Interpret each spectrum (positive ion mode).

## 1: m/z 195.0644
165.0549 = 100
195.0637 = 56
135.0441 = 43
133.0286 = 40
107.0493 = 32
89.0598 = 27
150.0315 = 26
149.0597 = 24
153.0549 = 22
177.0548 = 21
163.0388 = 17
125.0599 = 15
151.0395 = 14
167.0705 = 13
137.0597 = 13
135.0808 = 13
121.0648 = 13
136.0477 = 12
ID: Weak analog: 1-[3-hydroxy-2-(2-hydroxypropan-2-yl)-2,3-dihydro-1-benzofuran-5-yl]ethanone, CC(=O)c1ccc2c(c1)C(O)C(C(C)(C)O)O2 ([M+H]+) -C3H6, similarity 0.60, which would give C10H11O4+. Neutral losses: CH2O to 165.0549, C2H2O to 153.0549, CH2O2 to 149.0597, C2H4O2 to 135.0441. Fragments with one fitting formula: 153.0549 C8H9O3+, 135.0808 C9H11O+, 125.0599 C7H9O2+, 121.0648 C8H9O+, 107.0493 C7H7O+, 89.0598 C4H9O2+. Possible markers: 89.0598 (polyethylene glycol unit). Retention 0.8 min.

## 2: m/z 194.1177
194.1177 = 100 C11H16NO2+ (precursor)
135.0440 = 49 C8H7O2+ (C3H9N lost)
58.0656 = 14 C3H8N+ (C8H8O2 lost)
188.9242 = 4
ID: Ion C11H16NO2+, likely [M]+ of C11H16NO2; structure open. Retention 0.9 min.
Structure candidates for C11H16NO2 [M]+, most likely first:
- 0.51 (4-carboxyphenyl)methyl-trimethylazanium, C[N+](C)(C)Cc1ccc(C(=O)O)cc1
- 0.06 (3-carboxyphenyl)methyl-trimethylazanium, C[N+](C)(C)Cc1cccc(C(=O)O)c1
- 0.43 other

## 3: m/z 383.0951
383.0947 = 100 C15H20NaO10+ (precursor)
185.0422 = 21 C6H10NaO5+ (C9H10O5 lost)
221.0419 = 17 C9H10NaO5+ (C6H10O5 lost)
192.2356 = 2
302.6893 = 2
68.9559 = 1
ID: Ion C15H20NaO10+, likely [M+Na]+ of C15H20O10; structure open. Retention 0.9 min.
Structure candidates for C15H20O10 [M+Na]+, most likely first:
- 0.12 Glucosyringic acid, COc1cc(C(=O)O)cc(OC)c1OC1OC(CO)C(O)C(O)C1O
- 0.09 Benzoic acid + 1O, 2MeO, O-Hex, COc1cc(C(=O)OC2OC(CO)C(O)C(O)C2O)cc(OC)c1O
- 0.08 COc1cc(C(=O)OC2OC(CO)C(O)C(O)C2O)cc(O)c1OC
- 0.71 other

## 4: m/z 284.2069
239.1487 = 100 C10H23O6+ (C2H7N lost)
89.0599 = 78 C4H9O2+ (C8H21NO4 lost)
133.0858 = 74 C6H13O3+ (C6H17NO3 lost)
243.0541 = 13
215.0573 = 7
51.0151 = 6
142.8372 = 6
53.9004 = 6
ID: [M+NH4]+ of C12H26O6; best candidate, uncertain: 3,6,9,12,15-Pentaoxaheptadecan-1-ol, CCOCCOCCOCCOCCOCCO. Likely class: Organooxygen compounds. Retention 0.9 min.
Structure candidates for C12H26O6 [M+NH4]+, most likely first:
- 0.53 3,6,9,12,15-Pentaoxaheptadecan-1-ol, CCOCCOCCOCCOCCOCCO
- 0.47 other

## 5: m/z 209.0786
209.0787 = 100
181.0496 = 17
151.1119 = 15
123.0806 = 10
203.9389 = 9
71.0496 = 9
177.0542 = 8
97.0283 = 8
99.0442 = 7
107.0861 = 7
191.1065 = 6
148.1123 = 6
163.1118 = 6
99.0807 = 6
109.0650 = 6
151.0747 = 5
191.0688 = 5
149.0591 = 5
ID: Best ion formula, uncertain: C9H14NaO4+. Retention 0.9 min.

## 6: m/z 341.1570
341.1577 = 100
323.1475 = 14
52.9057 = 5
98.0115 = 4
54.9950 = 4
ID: Best ion formula, uncertain: C15H26NaO7+. Retention 1.0 min.

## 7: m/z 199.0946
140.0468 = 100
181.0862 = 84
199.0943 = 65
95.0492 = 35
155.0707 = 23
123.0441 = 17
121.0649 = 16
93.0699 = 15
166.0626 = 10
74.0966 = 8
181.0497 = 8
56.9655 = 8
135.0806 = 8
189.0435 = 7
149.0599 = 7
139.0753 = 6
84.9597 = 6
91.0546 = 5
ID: Best ion formula, uncertain: C8H16NaO4+. This ion alone may not settle the call. Retention 1.2 min.

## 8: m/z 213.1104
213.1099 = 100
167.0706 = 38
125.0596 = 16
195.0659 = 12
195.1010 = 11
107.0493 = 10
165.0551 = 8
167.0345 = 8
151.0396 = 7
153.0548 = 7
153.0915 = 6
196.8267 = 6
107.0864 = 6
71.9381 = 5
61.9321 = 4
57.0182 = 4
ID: Neutral losses: H2O to 195.1010. Fragments with one fitting formula: 167.0706 C9H11O3+, 153.0548 C8H9O3+, 125.0596 C7H9O2+, 107.0493 C7H7O+. Retention 1.2 min.

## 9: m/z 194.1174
194.1176 = 100 C11H16NO2+ (precursor)
135.0441 = 49 C8H7O2+ (C3H9N lost)
58.0657 = 16 C3H8N+ (C8H8O2 lost)
174.0251 = 5
107.0495 = 3 C7H7O+ (C4H9NO lost)
189.0428 = 2
188.9250 = 2
162.1852 = 2
139.0391 = 2
183.0315 = 2
138.8725 = 2
ID: Ion C11H16NO2+, likely [M+H]+ of C11H15NO2; structure open. This scan alone may not settle the call. Retention 1.3 min.
Structure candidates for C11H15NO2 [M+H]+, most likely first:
- 0.15 pentyl pyridine-4-carboxylate, CCCCCOC(=O)c1ccncc1
- 0.85 other

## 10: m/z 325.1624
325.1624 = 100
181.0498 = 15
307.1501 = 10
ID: The ion is C15H26NaO6+. This scan alone may not settle the call. Retention 1.3 min.

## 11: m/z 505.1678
203.0525 = 100 C6H12NaO6+
505.1663 = 30 C23H30NaO11+ (precursor)
137.0598 = 15 C8H9O2+
325.1043 = 11 C17H18NaO5+ (C6H12O6 lost)
351.6615 = 6
312.8781 = 5
123.8549 = 5
ID: [M+Na]+ of C23H30O11; a weak lead is Hovetrichoside A, COc1cc(C(CO)C(OC2OC(CO)C(O)C(O)C2O)c2ccc(O)c(OC)c2)ccc1O or something close to it. Retention 1.4 min.
Structure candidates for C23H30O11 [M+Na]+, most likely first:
- 0.60 Hovetrichoside A, COc1cc(C(CO)C(OC2OC(CO)C(O)C(O)C2O)c2ccc(O)c(OC)c2)ccc1O
- 0.40 other

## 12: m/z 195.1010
135.0806 = 100 C9H11O+ (C2H4O2 lost)
195.1009 = 71 C11H15O3+ (precursor)
89.0598 = 24
177.0910 = 23 C11H13O2+ (H2O lost)
149.0965 = 20 C10H13O+ (CH2O2 lost)
183.0306 = 15
107.0860 = 14 C8H11+ (C3H4O3 lost)
139.0391 = 14 C7H7O3+ (C4H8 lost)
97.0400 = 13
172.9527 = 12
167.0704 = 11 C9H11O3+ (C2H4 lost)
135.0439 = 11 C8H7O2+ (C3H8O lost)
56.9655 = 11
165.0538 = 9 C9H9O3+ (C2H6 lost)
123.0442 = 8 C7H7O2+ (C4H8O lost)
137.0597 = 8 C8H9O2+ (C3H6O lost)
117.0698 = 8 C9H9+ (C2H6O3 lost)
136.0477 = 8
ID: Best ion formula, uncertain: C11H15O3+. This scan alone may not settle the call. Retention 1.4 min.

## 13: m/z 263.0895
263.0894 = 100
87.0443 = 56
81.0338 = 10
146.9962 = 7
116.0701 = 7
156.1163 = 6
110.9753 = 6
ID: Fragments with one fitting formula: 87.0443 C4H7O2+, 81.0338 C5H5O+. Retention 1.8 min.

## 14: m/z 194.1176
194.1178 = 100 C11H16NO2+ (precursor)
135.0442 = 48 C8H7O2+ (C3H9N lost)
58.0657 = 12 C3H8N+ (C8H8O2 lost)
179.0343 = 7
136.0841 = 3
148.0760 = 2 C9H10NO+ (C2H6O lost)
ID: Ion C11H16NO2+, likely [M]+ of C11H16NO2; structure open. Retention 1.9 min.
Structure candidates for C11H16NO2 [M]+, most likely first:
- 0.50 (4-carboxyphenyl)methyl-trimethylazanium, C[N+](C)(C)Cc1ccc(C(=O)O)cc1
- 0.06 (3-carboxyphenyl)methyl-trimethylazanium, C[N+](C)(C)Cc1cccc(C(=O)O)c1
- 0.44 other

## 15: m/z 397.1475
397.1453 = 100 C17H26NaO9+ (precursor)
235.0938 = 23 C11H16NaO4+ (C6H10O5 lost)
234.0869 = 13 C11H15NaO4+•
185.0428 = 8 C6H10NaO5+
295.7347 = 4
344.0958 = 4
246.8003 = 4
58.9496 = 3
52.9999 = 3 CH2NaO+
ID: [M+Na]+ of C17H26O9; a weak lead is Dihydrosyringin, COc1cc(CCCO)cc(OC)c1OC1OC(CO)C(O)C(O)C1O or something close to it. Likely class: Organooxygen compounds. Retention 1.9 min.
Structure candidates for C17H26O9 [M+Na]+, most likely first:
- 0.50 Dihydrosyringin, COc1cc(CCCO)cc(OC)c1OC1OC(CO)C(O)C(O)C1O
- 0.50 other

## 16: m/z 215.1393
155.1069 = 100 C9H15O2+ (CH4N2O lost)
215.1399 = 99 C10H19N2O3+ (precursor)
95.0858 = 22 C7H11+ (C3H8N2O3 lost)
61.0401 = 22
85.0397 = 17 C3H5N2O+ (C7H14O2 lost)
109.1014 = 11 C8H13+ (C2H6N2O3 lost)
154.1232 = 8 C9H16NO+ (CH3NO2 lost)
84.9598 = 7
71.0132 = 7 C3H3O2+ (C7H16N2O lost)
81.0702 = 6 C6H9+ (C4H10N2O3 lost)
176.9390 = 6
137.0968 = 6 C9H13O+ (CH6N2O2 lost)
67.0548 = 5 C5H7+ (C5H12N2O3 lost)
71.0495 = 5 C4H7O+ (C6H12N2O2 lost)
93.0700 = 4 C7H9+ (C3H10N2O3 lost)
173.0965 = 4
ID: [M+H]+ of C10H18N2O3; best candidate, uncertain: Dethiobiotin, CC1NC(=O)NC1CCCCCC(=O)O. Retention 2.2 min.
Structure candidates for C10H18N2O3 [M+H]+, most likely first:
- 0.58 Dethiobiotin, CC1NC(=O)NC1CCCCCC(=O)O
- 0.42 other

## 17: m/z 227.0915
181.0497 = 100 C9H9O4+ (C2H6O lost)
155.0704 = 89 C8H11O3+ (C3H4O2 lost)
140.0468 = 45 C7H8O3+•
73.0287 = 44 C3H5O2+ (C8H10O3 lost)
209.0810 = 29 C11H13O4+ (H2O lost)
227.0914 = 23 C11H15O5+ (precursor)
123.0441 = 12 C7H7O2+ (C4H8O3 lost)
167.0703 = 5 C9H11O3+ (C2H4O2 lost)
55.0184 = 4 C3H3O+ (C8H12O4 lost)
173.0811 = 4 C8H13O4+ (C3H2O lost)
ID: Likely COc1cc(C(=O)CCO)cc(OC)c1O (C11H14O5, [M+H]+). Likely class: Organooxygen compounds. Retention 2.2 min.
Structure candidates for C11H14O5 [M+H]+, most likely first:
- 0.73 COc1cc(C(=O)CCO)cc(OC)c1O
- 0.27 other

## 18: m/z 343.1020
181.0496 = 100 C9H9O4+ (C6H10O5 lost)
81.0337 = 12 C5H5O+
325.0923 = 10 C15H17O8+ (H2O lost)
109.0285 = 7 C6H5O2+
140.0468 = 6
155.0704 = 5 C8H11O3+ (C7H8O6 lost)
85.0286 = 5 C4H5O2+
199.0599 = 5 C9H11O5+ (C6H8O4 lost)
69.0338 = 4 C4H5O+
ID: [M+H-H2O]+ of C15H20O10; a weak lead is COc1cc(C(=O)OCC2OC(O)C(O)C(O)C2O)cc(OC)c1O or something close to it. Likely class: Tannins. Retention 2.4 min.
Structure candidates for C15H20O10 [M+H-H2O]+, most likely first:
- 0.59 COc1cc(C(=O)OCC2OC(O)C(O)C(O)C2O)cc(OC)c1O
- 0.05 Benzoic acid + 1O, 2MeO, O-Hex, COc1cc(C(=O)OC2OC(CO)C(O)C(O)C2O)cc(OC)c1O
- 0.36 other

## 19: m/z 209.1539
149.0599 = 100
121.0649 = 74 C8H9O+ (C5H12O lost)
151.1119 = 69 C10H15O+ (C3H6O lost)
177.0547 = 58
106.0414 = 46 C7H6O+•
209.1537 = 38 C13H21O2+ (precursor)
125.0599 = 37 C7H9O2+ (C6H12 lost)
99.0441 = 35 C5H7O2+ (C8H14 lost)
93.0700 = 35 C7H9+ (C6H12O2 lost)
123.0805 = 34 C8H11O+ (C5H10O lost)
133.1012 = 32 C10H13+ (C3H8O2 lost)
93.0336 = 31 C6H5O+ (C7H16O lost)
71.0495 = 29 C4H7O+ (C9H14O lost)
153.0912 = 28 C9H13O2+ (C4H8 lost)
91.0544 = 25 C7H7+ (C6H14O2 lost)
121.1013 = 24 C9H13+ (C4H8O2 lost)
191.1431 = 23 C13H19O+ (H2O lost)
191.1069 = 23
ID: Ion C13H21O2+, likely [M+H]+ of C13H20O2; structure open. Retention 3.2 min.

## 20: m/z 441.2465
267.1209 = 100 C12H20NaO5+ (C9H18O3 lost)
197.0784 = 74 C8H14NaO4+
211.0946 = 64 C9H16NaO4+
189.1114 = 44 C9H17O4+
125.0957 = 41 C8H13O+
253.1034 = 38
175.0960 = 28 C8H15O4+
245.1391 = 25 C12H21O5+ (C9H17NaO3 lost)
83.0853 = 25 C6H11+
231.1216 = 24
111.0801 = 20 C7H11O+
107.0853 = 19 C8H11+
97.1006 = 17 C7H13+
67.0546 = 16 C5H7+
109.1010 = 14 C8H13+
95.0490 = 14 C6H7O+
99.0438 = 14 C5H7O2+
171.1001 = 13 C7H16NaO3+
ID: Best ion formula, uncertain: C21H38NaO8+. This ion alone may not settle the call. Retention 3.7 min.

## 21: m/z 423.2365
423.2340 = 100 C21H36NaO7+ (precursor)
123.0419 = 25 C5H8NaO2+
207.0990 = 15 C10H16NaO3+
125.0963 = 12 C8H13O+
81.0702 = 12 C6H9+
95.0491 = 11 C6H7O+
95.0856 = 10 C7H11+
107.0859 = 10 C8H11+
83.0495 = 10 C5H7O+
249.1480 = 8 C15H21O3+ (C6H15NaO4 lost)
109.0654 = 8 C7H9O+
127.0758 = 8 C7H11O2+
165.1284 = 8 C11H17O+
109.1013 = 8 C8H13+
153.0909 = 7 C9H13O2+
119.0858 = 7 C9H11+
71.0494 = 7 C4H7O+
123.0805 = 7 C8H11O+
ID: Best ion formula, uncertain: C21H36NaO7+. This scan alone may not settle the call. Retention 3.8 min.

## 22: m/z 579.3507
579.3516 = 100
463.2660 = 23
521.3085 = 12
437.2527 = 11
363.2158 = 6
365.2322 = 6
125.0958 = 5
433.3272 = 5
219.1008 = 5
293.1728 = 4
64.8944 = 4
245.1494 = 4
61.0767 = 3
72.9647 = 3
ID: Candidate ion formulas, none certain: C28H47N6O7+ (88% of fragment height). Fragments with one fitting formula: 125.0958 C8H13O+, 61.0767 C2H9N2+. Retention 3.8 min.

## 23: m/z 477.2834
477.2838 = 100 C25H42NaO7+ (precursor)
233.0758 = 25
125.0962 = 13 C8H13O+
459.2714 = 12 C25H40NaO6+ (H2O lost)
153.0910 = 12 C9H13O2+
123.0805 = 11 C8H11O+
99.0442 = 11 C5H7O2+
95.0857 = 10 C7H11+
109.0649 = 10 C7H9O+
59.0497 = 9 C3H7O+
109.1012 = 9 C8H13+
133.1007 = 8 C10H13+
83.0855 = 7 C6H11+
71.0495 = 7 C4H7O+
121.1017 = 7 C9H13+
119.0859 = 7 C9H11+
165.1269 = 7 C11H17O+
95.0491 = 7 C6H7O+
ID: Best ion formula, uncertain: C25H42NaO7+. This scan alone may not settle the call. Retention 3.9 min.

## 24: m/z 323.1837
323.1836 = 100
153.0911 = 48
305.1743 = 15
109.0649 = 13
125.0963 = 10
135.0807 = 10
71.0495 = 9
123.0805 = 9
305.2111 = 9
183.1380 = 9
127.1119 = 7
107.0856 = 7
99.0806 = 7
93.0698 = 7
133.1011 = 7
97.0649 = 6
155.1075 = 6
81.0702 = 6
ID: Neutral losses: H2O to 305.1743. Fragments with one fitting formula: 135.0807 C9H11O+, 133.1011 C10H13+, 127.1119 C8H15O+, 125.0963 C8H13O+, 123.0805 C8H11O+, 109.0649 C7H9O+, 107.0856 C8H11+, 99.0806 C6H11O+, 97.0649 C6H9O+, 93.0698 C7H9+, 81.0702 C6H9+, 71.0495 C4H7O+. Retention 4.0 min.

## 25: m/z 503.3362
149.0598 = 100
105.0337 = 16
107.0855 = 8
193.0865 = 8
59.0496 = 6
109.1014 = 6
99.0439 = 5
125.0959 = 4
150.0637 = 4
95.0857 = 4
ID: Candidate ion formulas, none certain: C30H47O6+ (81% of fragment height). Under C30H47O6+: assigned ions: 193.0865 C11H13O3+, 149.0598 C9H9O2+, 125.0959 C8H13O+, 109.1014 C8H13+, 107.0855 C8H11+, 105.0337 C7H5O+, 99.0439 C5H7O2+, 95.0857 C7H11+, 59.0496 C3H7O+. Retention 5.0 min.

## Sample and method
Source: Homo sapiens
Instrument: Q Exactive
Clinical group: Staphylococcus aureus device infection
Material: skin swab
Method: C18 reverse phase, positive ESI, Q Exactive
Time: day 14
Extract: ethanol-water (1:1)
Treatment: bacteriophage therapy with antibiotics
Data set: Bacteriophage
Tags: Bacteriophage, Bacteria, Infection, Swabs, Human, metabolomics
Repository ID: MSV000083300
